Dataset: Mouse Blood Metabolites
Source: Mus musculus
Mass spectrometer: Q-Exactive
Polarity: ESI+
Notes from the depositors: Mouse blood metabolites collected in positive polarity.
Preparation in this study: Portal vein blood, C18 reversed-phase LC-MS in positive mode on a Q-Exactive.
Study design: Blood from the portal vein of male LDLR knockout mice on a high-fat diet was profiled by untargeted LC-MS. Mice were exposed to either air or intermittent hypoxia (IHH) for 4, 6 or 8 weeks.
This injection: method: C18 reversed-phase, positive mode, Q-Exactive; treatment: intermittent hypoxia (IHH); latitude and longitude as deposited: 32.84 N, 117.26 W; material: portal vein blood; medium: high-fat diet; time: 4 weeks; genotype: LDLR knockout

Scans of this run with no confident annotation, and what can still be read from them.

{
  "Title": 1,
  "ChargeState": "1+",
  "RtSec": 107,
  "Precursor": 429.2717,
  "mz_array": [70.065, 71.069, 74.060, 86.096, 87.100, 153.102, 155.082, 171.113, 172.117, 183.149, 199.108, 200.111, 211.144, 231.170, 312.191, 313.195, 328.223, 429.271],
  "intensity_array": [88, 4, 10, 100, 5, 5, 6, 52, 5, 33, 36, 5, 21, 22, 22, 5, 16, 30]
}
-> Likely formula C20H36N4O6 ([M+H]+, ion C20H37N4O6+).
Peaks:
  429.271 = C20H37N4O6+ (precursor)
  328.223 = C16H30N3O4+ (C4H7NO2 lost)
  312.191 = C15H26N3O4+ (C5H11NO2 lost)
  231.170 = C11H23N2O3+ (C9H14N2O3 lost)
  211.144 = C11H19N2O2+
  199.108 = C9H15N2O3+
  183.149 = C10H19N2O+
  171.113 = C8H15N2O2+
  155.082 = C7H11N2O2+
  153.102 = C8H13N2O+
  86.096 = C5H12N+
  74.060 = C3H8NO+
  70.065 = C4H8N+
Candidates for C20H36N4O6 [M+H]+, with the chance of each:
  CC(C)CC(NC(=O)C1CCCN1C(=O)C(N)C(C)O)C(=O)NC(C(=O)O)C(C)C (in silico) 8%
  CCC(C)C(NC(=O)C1CCCN1C(=O)C(N)C(C)O)C(=O)NC(C(=O)O)C(C)C (in silico) 3%
  other 89%

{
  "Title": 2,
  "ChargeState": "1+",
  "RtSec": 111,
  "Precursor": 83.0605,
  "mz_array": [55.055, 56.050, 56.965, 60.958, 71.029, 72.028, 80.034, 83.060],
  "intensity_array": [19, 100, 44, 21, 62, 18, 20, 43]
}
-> Tentative composition C4H7N2+. The call may need more than this one scan.

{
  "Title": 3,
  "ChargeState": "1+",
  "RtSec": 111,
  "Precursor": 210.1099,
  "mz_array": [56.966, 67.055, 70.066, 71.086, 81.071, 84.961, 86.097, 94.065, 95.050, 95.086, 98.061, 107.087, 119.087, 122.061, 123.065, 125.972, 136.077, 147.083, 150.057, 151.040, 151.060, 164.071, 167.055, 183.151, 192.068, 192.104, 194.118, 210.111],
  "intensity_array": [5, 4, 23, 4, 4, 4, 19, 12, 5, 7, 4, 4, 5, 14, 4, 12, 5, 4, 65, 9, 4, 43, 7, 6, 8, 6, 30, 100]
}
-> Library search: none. No formula scored well. By mass alone: 98.061 C5H8NO+, 95.086 C7H11+, 86.097 C5H12N+, 81.071 C6H9+, 71.086 C5H11+, 70.066 C4H8N+, 67.055 C5H7+.

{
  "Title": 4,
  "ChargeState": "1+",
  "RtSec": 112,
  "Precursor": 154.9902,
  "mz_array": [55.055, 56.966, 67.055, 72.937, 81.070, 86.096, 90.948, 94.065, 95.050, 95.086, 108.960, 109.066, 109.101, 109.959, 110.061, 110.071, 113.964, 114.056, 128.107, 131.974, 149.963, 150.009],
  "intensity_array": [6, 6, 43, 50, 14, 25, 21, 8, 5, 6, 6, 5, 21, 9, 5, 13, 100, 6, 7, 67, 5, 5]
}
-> Reads as iron adduct ion (FeC4H7N2O+).

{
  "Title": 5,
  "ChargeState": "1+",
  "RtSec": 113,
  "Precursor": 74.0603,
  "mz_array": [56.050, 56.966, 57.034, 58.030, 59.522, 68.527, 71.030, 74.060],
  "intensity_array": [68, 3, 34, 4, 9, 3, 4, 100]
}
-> Likely formula C3H7NO ([M+H]+, ion C3H8NO+).
Peaks:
  74.060 = C3H8NO+ (precursor)
  58.030 = C2H4NO+ (CH4 lost)
  57.034 = C3H5O+ (NH3 lost)
  56.050 = C3H6N+ (H2O lost)
Candidates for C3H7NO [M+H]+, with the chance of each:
  Aminoacetone, CC(=O)CN 39%
  Propanamide, CCC(N)=O 4%
  3-Aminopropanal, NCCC=O 3%
  other 54%

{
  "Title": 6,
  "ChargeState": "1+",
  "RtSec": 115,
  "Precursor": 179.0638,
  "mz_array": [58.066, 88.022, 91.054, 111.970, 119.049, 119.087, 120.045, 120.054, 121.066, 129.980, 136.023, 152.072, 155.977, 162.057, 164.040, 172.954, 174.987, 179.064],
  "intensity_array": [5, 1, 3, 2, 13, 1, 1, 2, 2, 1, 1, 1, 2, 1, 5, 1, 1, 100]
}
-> Tentative composition C9H11N2S+. The call may need more than this one scan.

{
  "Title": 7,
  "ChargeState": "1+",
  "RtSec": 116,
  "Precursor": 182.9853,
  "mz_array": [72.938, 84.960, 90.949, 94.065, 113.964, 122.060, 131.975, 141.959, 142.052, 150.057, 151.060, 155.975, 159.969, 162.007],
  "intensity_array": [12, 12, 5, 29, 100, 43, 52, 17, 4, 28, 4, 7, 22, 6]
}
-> Reads as inorganic or metal-containing ion.

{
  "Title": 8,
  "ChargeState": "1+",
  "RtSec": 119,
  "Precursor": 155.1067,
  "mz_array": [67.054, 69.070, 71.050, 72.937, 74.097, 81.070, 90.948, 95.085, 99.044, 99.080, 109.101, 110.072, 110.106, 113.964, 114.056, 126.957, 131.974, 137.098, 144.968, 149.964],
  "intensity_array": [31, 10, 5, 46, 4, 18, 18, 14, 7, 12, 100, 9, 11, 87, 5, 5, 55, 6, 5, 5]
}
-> Ion formula C9H15O2+; adduct and structure open. A better scan would help confirm this. Much of the strong signal is not assigned to this ion.

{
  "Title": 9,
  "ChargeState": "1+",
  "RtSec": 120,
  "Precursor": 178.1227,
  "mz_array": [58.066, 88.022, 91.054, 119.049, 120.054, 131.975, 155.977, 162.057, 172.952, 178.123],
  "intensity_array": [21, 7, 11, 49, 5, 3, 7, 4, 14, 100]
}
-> Ion formula C11H16NO+; adduct and structure open. A better scan would help confirm this.
Peaks:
  178.123 = C11H16NO+ (precursor)
  119.049 = C8H7O+ (C3H9N lost)
  91.054 = C7H7+ (C4H9NO lost)
  58.066 = C3H8N+ (C8H8O lost)
Candidates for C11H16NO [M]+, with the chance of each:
  (2-formylphenyl)methyl-trimethylazanium, C[N+](C)(C)Cc1ccccc1C=O 25%
  (3-formylphenyl)methyl-trimethylazanium, C[N+](C)(C)Cc1cccc(C=O)c1 20%
  trimethyl(phenacyl)azanium, C[N+](C)(C)CC(=O)c1ccccc1 9%
  other 46%

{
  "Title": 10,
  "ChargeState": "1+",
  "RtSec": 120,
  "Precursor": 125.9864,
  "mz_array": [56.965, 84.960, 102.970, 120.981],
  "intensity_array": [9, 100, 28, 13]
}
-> Reads as calcium adduct ion (CaC3H4NO2+).

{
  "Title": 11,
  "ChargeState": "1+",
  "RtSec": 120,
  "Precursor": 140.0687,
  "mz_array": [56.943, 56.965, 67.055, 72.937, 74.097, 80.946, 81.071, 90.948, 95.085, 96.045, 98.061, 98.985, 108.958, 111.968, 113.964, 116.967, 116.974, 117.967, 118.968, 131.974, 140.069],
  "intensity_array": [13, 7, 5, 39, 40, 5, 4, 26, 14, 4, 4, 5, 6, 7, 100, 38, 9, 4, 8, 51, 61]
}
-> Tentative composition C5H11NNaO2+. The call may need more than this one scan. Much of the strong signal is not assigned to this ion.

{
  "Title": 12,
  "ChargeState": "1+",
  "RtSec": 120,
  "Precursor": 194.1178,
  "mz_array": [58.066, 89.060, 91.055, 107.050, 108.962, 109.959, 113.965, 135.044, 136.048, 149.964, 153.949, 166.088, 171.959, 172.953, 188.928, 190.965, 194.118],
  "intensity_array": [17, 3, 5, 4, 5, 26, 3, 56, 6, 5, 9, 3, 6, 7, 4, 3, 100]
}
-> Tentative composition C11H16NO2+.
Peaks:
  194.118 = C11H16NO2+ (precursor)
  135.044 = C8H7O2+ (C3H9N lost)
  107.050 = C7H7O+ (C4H9NO lost)
  91.055 = C7H7+ (C4H9NO2 lost)
  58.066 = C3H8N+ (C8H8O2 lost)
Candidates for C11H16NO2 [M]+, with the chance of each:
  (4-carboxyphenyl)methyl-trimethylazanium, C[N+](C)(C)Cc1ccc(C(=O)O)cc1 26%
  (3-carboxyphenyl)methyl-trimethylazanium, C[N+](C)(C)Cc1cccc(C(=O)O)c1 3%
  other 71%

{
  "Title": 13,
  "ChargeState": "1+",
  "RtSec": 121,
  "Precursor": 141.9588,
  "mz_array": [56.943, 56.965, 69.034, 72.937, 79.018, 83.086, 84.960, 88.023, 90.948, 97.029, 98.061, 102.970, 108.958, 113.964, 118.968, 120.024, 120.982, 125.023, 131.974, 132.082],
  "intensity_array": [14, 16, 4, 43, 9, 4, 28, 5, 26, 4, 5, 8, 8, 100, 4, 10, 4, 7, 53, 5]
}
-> Reads as iron adduct ion (FeC3H4NO2+).

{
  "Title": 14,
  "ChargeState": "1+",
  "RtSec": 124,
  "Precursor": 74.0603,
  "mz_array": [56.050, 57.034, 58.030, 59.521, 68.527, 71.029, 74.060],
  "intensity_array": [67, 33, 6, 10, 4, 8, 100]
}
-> Likely formula C3H7NO ([M+H]+, ion C3H8NO+).
Peaks:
  74.060 = C3H8NO+ (precursor)
  58.030 = C2H4NO+ (CH4 lost)
  57.034 = C3H5O+ (NH3 lost)
  56.050 = C3H6N+ (H2O lost)
Candidates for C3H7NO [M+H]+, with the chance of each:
  Aminoacetone, CC(=O)CN 39%
  Propanamide, CCC(N)=O 4%
  3-Aminopropanal, NCCC=O 3%
  other 54%

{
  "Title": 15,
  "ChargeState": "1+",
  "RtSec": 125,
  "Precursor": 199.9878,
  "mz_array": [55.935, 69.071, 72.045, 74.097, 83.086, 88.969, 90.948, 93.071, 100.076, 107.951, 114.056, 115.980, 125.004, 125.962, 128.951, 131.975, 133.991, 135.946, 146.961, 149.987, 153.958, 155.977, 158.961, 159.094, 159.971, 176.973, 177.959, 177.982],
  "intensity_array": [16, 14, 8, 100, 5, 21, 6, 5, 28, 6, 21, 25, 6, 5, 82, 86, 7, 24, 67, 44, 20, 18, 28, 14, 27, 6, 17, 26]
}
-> Reads as inorganic or metal-containing ion.

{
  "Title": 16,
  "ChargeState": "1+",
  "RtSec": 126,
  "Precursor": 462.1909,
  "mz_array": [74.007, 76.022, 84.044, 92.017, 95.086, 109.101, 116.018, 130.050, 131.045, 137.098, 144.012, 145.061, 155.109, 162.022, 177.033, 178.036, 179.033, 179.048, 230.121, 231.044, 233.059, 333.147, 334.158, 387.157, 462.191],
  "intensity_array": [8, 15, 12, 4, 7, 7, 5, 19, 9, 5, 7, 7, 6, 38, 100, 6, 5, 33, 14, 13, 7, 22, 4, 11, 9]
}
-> Likely formula C19H31N3O8S ([M+H]+, ion C19H32N3O8S+). Likely class: Carboxylic acids and derivatives.
Peaks:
  462.191 = C19H32N3O8S+ (precursor)
  387.157 = C17H27N2O6S+ (C2H5NO2 lost)
  333.147 = C14H25N2O5S+ (C5H7NO3 lost)
  230.121 = C11H20NO2S+
  162.022 = C5H8NO3S+
  145.061 = C5H9N2O3+
  144.012 = C5H6NO2S+
  131.045 = C4H7N2O3+
  130.050 = C5H8NO3+
  109.101 = C8H13+
  95.086 = C7H11+
  92.017 = C2H6NOS+
  84.044 = C4H6NO+
  76.022 = C2H6NS+
  74.007 = C2H4NS+

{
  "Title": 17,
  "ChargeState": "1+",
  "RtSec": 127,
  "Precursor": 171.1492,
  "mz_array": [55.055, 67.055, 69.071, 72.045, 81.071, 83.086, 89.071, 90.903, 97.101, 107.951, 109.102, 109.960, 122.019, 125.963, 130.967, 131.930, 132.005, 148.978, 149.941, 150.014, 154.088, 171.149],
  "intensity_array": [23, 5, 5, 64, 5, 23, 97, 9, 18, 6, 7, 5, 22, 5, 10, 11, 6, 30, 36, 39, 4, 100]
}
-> Tentatively 3-Cyclohexyl-1,1-dimethylurea, CN(C)C(=O)NC1CCCCC1 (C9H18N2O, [M+H]+).
Peaks:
  171.149 = C9H19N2O+ (precursor)
  109.102 = C8H13+ (CH6N2O lost)
  97.101 = C7H13+ (C2H6N2O lost)
  89.071 = C3H9N2O+ (C6H10 lost)
  83.086 = C6H11+ (C3H8N2O lost)
  81.071 = C6H9+ (C3H10N2O lost)
  72.045 = C3H6NO+ (C6H13N lost)
  69.071 = C5H9+ (C4H10N2O lost)
  67.055 = C5H7+ (C4H12N2O lost)
  55.055 = C4H7+ (C5H12N2O lost)
Candidates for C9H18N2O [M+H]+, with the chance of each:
  3-Cyclohexyl-1,1-dimethylurea, CN(C)C(=O)NC1CCCCC1 60%
  other 40%

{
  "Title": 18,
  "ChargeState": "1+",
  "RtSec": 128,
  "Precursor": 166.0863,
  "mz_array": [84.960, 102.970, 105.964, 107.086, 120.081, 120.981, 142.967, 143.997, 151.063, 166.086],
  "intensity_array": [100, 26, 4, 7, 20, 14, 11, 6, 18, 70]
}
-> Ion formula C9H12NO2+; adduct and structure open. Much of the strong signal is not assigned to this ion.

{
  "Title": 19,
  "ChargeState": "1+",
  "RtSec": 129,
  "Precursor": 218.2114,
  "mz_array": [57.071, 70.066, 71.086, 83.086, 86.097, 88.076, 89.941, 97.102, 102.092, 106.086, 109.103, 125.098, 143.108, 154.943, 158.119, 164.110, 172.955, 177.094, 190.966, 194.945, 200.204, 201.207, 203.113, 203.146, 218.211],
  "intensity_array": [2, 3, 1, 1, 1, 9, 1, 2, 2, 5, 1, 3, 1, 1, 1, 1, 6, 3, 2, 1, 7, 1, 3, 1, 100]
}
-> Ion formula C12H28NO2+; adduct and structure open.
